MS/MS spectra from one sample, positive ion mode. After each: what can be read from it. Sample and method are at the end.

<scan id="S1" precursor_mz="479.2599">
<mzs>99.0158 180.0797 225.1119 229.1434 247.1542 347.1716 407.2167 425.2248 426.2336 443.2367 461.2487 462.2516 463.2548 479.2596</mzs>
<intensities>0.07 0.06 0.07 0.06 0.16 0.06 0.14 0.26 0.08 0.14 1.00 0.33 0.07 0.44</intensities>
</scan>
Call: Losses from the precursor: H2O to 461.2487, 2 H2O to 443.2367, 3 H2O to 425.2248. RT 217 s.

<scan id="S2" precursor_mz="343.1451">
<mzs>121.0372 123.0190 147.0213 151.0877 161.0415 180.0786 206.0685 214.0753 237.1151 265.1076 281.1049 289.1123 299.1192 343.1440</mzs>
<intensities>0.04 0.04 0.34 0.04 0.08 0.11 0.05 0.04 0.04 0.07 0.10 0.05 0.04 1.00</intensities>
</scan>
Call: Losses from the precursor: 3 H2O to 289.1123. Low-mass fragments fit 123.0190 C5H3N2O2+. RT 217 s.

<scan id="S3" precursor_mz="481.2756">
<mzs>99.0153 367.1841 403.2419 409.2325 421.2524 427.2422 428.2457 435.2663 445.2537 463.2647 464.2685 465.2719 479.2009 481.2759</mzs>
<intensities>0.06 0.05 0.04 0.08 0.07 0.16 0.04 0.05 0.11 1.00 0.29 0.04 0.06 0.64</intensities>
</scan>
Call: Tentative formulas, best first: C25H41N2O5S+ (85% of fragment height). Under C25H41N2O5S+: fragments: 463.2647 C25H39N2O4S+, 445.2537 C25H37N2O3S+, 435.2663 C24H39N2O3S+, 427.2422 C25H35N2O2S+, 421.2524 C23H37N2O3S+, 409.2325 C25H33N2OS+, 403.2419 C23H35N2O2S+, 367.1841 C22H27N2OS+. Losses from the precursor: 2 H2O to 445.2537, 3 H2O to 427.2422. RT 222 s.

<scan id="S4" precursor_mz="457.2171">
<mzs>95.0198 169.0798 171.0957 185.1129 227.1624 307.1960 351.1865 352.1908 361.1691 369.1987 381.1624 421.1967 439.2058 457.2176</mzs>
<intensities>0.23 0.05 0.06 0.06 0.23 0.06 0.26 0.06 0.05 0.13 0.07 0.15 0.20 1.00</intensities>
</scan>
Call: Losses from the precursor: H2O to 439.2058. RT 222 s.

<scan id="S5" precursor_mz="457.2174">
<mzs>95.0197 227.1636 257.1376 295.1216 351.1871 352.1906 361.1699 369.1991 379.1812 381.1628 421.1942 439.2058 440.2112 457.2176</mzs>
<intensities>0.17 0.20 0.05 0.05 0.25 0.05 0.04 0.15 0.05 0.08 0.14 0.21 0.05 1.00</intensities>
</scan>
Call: Losses from the precursor: H2O to 439.2058, 2 H2O to 421.1942. RT 223 s.

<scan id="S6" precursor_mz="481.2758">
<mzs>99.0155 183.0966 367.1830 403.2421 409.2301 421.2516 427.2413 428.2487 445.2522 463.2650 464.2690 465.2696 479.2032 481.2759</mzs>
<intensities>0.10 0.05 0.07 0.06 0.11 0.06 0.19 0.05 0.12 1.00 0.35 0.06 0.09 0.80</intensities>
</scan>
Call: Tentative formulas, best first: C25H41N2O5S+ (73% of fragment height). Under C25H41N2O5S+: main product ions: 463.2650 C25H39N2O4S+, 445.2522 C25H37N2O3S+, 427.2413 C25H35N2O2S+, 421.2516 C23H37N2O3S+, 409.2301 C25H33N2OS+, 403.2421 C23H35N2O2S+, 367.1830 C22H27N2OS+, 183.0966 C5H15N2O5+. Losses from the precursor: 2 H2O to 445.2522, 3 H2O to 427.2413. RT 223 s.

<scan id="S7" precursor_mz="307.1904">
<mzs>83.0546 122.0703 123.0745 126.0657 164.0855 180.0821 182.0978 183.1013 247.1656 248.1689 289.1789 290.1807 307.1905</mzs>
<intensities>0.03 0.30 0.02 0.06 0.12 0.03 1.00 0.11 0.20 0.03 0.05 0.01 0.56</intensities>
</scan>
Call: Tentative composition C18H27O4+. The call may need more than this one scan. Some main peaks are unassigned, so the spectrum may be mixed. RT 225 s.

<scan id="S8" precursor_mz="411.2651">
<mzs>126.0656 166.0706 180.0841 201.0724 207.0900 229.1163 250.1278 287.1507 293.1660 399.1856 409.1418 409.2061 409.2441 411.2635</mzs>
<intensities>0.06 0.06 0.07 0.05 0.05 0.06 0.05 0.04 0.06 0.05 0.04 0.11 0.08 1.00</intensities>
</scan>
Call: Low-mass fragments fit 126.0656 C5H8N3O+. RT 226 s.

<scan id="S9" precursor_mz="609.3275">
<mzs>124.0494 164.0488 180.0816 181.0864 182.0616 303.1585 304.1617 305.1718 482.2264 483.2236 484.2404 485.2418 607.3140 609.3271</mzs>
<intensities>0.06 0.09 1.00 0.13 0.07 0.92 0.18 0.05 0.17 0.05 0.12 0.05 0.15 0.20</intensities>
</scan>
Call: Unknown. RT 229 s.

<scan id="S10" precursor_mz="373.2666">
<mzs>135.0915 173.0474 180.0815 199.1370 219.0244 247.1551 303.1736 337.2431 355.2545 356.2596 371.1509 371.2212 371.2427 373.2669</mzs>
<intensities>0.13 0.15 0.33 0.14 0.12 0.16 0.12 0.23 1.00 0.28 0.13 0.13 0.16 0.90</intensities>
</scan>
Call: Losses from the precursor: H2O to 355.2545, 2 H2O to 337.2431. Low-mass fragments fit 135.0915 C8H11N2+. RT 230 s.

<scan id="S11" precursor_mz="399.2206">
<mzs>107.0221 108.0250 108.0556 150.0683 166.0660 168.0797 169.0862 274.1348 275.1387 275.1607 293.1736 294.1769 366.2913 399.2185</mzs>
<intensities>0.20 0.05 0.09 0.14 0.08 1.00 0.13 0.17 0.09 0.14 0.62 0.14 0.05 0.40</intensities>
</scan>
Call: Low-mass fragments fit 166.0660 C12H8N+, 108.0556 C5H6N3+. RT 234 s.

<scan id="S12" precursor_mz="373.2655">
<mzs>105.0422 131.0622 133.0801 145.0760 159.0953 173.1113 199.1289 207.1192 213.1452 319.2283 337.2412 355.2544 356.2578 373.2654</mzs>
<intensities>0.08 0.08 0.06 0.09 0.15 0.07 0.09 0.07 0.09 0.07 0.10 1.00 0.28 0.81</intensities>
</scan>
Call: Losses from the precursor: H2O to 355.2544, 2 H2O to 337.2412. Low-mass fragments fit 145.0760 C9H9N2+. RT 240 s.

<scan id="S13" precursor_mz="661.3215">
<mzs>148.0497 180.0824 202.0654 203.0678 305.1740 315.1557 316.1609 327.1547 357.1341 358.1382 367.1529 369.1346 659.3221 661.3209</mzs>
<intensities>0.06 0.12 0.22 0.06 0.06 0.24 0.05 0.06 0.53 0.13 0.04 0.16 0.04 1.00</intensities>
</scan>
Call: Low-mass fragments fit 148.0497 C7H6N3O+. RT 243 s.

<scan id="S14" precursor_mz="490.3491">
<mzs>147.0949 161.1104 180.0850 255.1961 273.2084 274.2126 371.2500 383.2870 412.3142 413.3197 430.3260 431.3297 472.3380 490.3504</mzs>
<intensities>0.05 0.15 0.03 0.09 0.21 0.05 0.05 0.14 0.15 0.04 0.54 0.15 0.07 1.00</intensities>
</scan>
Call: Losses from the precursor: C2H4O2 to 430.3260. RT 244 s.

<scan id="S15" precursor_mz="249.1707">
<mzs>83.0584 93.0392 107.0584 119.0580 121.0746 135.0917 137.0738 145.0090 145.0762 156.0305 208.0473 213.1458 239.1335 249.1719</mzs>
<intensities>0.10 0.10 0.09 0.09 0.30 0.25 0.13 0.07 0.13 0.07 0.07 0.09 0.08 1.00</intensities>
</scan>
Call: Low-mass fragments fit 145.0762 C9H9N2+, 135.0917 C8H11N2+. RT 245 s.

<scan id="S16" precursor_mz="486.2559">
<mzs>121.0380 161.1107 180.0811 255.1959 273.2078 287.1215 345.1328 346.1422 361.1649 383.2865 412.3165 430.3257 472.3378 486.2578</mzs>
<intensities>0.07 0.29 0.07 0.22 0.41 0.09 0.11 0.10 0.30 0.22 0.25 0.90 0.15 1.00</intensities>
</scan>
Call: Unassigned. RT 245 s.

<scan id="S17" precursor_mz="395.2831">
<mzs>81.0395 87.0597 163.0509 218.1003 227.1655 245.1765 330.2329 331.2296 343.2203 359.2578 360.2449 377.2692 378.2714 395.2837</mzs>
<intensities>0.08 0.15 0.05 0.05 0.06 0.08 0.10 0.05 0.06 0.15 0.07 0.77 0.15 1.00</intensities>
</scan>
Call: Tentative formulas, best first: C24H35N4O+ (43% of fragment height). Losses from the precursor: H2O to 377.2692. RT 248 s.

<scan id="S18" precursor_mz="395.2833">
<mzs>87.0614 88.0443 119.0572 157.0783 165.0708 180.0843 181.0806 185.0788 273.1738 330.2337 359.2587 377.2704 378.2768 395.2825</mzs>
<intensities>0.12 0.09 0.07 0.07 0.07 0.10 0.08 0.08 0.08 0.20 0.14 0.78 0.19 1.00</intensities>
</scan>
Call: Losses from the precursor: H2O to 377.2704, 2 H2O to 359.2587. RT 249 s.

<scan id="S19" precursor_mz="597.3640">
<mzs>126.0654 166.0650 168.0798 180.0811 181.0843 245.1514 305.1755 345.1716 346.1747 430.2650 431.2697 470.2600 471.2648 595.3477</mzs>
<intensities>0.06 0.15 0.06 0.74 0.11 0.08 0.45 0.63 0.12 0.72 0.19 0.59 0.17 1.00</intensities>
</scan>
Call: Tentative formulas, best first: C28H49N6O8+ (93% of fragment height). Low-mass fragments fit 126.0654 C5H8N3O+. RT 252 s.

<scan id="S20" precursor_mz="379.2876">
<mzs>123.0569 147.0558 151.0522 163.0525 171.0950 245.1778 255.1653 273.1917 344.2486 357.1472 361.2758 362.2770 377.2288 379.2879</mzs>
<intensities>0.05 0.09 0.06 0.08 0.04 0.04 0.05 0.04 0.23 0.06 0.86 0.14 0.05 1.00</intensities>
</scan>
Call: Losses from the precursor: H2O to 361.2758, H2O + NH3 to 344.2486. RT 252 s.

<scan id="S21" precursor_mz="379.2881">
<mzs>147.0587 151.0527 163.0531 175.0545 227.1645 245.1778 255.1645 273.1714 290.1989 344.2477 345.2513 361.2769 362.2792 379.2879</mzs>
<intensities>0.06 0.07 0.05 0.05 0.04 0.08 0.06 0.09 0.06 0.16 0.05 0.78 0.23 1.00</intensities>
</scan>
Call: Losses from the precursor: H2O to 361.2769, H2O + NH3 to 344.2477. RT 253 s.

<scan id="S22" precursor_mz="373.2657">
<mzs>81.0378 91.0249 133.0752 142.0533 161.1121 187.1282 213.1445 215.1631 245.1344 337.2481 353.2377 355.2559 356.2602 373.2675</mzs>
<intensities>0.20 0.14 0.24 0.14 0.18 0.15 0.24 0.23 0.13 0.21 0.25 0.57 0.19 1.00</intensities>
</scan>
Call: Low-mass fragments fit 133.0752 C8H9N2+. RT 260 s.

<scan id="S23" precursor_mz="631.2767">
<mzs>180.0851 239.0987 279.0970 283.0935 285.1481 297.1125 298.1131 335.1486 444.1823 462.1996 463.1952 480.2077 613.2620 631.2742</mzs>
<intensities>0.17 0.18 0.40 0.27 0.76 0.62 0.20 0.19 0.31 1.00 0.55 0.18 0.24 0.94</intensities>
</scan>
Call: Losses from the precursor: H2O to 613.2620. RT 265 s.

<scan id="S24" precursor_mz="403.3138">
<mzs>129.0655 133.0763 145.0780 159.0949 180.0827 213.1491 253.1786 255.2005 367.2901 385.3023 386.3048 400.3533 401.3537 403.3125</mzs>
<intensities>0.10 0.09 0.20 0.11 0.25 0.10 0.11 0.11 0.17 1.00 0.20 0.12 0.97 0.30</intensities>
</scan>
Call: Losses from the precursor: H2O to 385.3023, 2 H2O to 367.2901. Low-mass fragments fit 133.0763 C8H9N2+, 129.0655 C5H9N2O2+. RT 265 s.

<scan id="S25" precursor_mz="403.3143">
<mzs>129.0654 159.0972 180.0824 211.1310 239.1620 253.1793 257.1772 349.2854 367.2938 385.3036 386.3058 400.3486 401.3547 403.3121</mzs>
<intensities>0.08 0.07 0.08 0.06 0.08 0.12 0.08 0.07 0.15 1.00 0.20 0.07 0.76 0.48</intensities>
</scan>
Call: Low-mass fragments fit 129.0654 C5H9N2O2+. RT 267 s.

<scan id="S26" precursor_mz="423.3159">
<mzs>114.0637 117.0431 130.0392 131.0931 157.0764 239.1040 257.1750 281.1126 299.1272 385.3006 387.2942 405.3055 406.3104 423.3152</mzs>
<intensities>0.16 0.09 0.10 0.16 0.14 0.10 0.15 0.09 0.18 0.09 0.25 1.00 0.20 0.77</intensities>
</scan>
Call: Losses from the precursor: 2 H2O to 387.2942. Low-mass fragments fit 157.0764 C10H9N2+, 130.0392 C7H4N3+. RT 268 s.

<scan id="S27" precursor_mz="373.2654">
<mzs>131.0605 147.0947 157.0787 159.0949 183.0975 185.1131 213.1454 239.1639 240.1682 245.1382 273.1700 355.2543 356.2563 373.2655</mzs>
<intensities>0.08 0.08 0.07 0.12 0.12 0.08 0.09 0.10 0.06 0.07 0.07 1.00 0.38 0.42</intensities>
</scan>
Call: Losses from the precursor: H2O to 355.2543. Low-mass fragments fit 131.0605 C8H7N2+. RT 271 s.

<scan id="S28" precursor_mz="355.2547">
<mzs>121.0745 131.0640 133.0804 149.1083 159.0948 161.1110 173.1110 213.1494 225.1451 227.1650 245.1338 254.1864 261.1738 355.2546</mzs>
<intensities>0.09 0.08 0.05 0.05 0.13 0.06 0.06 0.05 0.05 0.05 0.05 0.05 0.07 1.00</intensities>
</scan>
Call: No annotation. RT 272 s.

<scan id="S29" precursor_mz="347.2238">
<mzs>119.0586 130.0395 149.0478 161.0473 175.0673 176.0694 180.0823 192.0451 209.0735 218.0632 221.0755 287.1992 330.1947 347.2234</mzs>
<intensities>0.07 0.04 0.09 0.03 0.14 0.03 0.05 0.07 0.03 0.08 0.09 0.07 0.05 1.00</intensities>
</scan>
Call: Losses from the precursor: NH3 to 330.1947. Low-mass fragments fit 130.0395 C7H4N3+. RT 277 s.

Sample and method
Sample origin: Homo sapiens
MS platform: maXis
Study design: Evaluation of a fecal sampling kit by LC-MS, comparing swab storage solutions of 95% versus 100% ethanol. Kit components (swabs, solutions) and solvents were run as blanks alongside human fecal swab samples.
Sample: material: feces on swab; treatment: storage in 100% ethanol
Data set: 20200205 FecalKit LCMS Evaluation
Keywords: fecal, swabs
MassIVE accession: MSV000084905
